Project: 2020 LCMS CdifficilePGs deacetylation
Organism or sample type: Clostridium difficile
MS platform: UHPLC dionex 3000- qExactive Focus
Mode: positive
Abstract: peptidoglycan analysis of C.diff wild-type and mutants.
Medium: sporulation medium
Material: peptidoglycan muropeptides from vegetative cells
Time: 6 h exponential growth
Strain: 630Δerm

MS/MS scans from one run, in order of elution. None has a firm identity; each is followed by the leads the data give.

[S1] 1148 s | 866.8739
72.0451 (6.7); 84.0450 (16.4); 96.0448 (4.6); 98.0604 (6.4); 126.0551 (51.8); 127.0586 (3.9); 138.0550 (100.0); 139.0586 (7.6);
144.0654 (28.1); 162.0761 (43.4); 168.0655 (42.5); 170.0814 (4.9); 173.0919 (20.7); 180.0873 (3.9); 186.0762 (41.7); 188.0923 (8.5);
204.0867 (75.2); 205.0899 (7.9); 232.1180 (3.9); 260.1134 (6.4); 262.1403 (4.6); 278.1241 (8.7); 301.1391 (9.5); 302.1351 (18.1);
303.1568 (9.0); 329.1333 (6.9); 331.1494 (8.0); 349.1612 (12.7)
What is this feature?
Small ions: 173.0919 C7H13N2O3+, 144.0654 C6H10NO3+, 126.0551 C6H8NO2+, 98.0604 C5H8NO+, 84.0450 C4H6NO+, 72.0451 C3H6NO+. Commonly read as 84.0450 (glutamate or glutamine fragment), though other structures fit.

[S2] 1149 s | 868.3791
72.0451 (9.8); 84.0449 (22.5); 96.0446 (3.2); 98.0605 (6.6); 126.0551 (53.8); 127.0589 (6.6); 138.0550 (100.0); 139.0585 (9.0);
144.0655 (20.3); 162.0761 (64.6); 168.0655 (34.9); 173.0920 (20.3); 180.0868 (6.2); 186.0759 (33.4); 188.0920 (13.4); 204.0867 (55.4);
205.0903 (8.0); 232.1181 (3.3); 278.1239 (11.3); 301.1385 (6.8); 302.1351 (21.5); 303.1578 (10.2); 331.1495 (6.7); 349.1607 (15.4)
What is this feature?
Small ions: 173.0920 C7H13N2O3+, 144.0655 C6H10NO3+, 126.0551 C6H8NO2+, 98.0605 C5H8NO+, 84.0449 C4H6NO+, 72.0451 C3H6NO+. Commonly read as 84.0449 (glutamate or glutamine fragment), though other structures fit.

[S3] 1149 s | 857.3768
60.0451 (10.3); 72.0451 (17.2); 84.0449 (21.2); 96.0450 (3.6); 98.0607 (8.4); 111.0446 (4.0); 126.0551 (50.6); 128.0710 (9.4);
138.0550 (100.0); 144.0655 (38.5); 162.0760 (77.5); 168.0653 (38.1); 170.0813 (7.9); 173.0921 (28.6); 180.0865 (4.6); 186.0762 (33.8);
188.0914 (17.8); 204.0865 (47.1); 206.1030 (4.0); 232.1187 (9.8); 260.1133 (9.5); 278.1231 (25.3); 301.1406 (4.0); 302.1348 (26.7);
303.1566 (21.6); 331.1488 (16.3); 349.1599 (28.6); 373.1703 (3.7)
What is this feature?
Small ions: 173.0921 C7H13N2O3+, 144.0655 C6H10NO3+, 128.0710 C6H10NO2+, 126.0551 C6H8NO2+, 98.0607 C5H8NO+, 84.0449 C4H6NO+, 72.0451 C3H6NO+, 60.0451 C2H6NO+. Commonly read as 84.0449 (glutamate or glutamine fragment), though other structures fit.
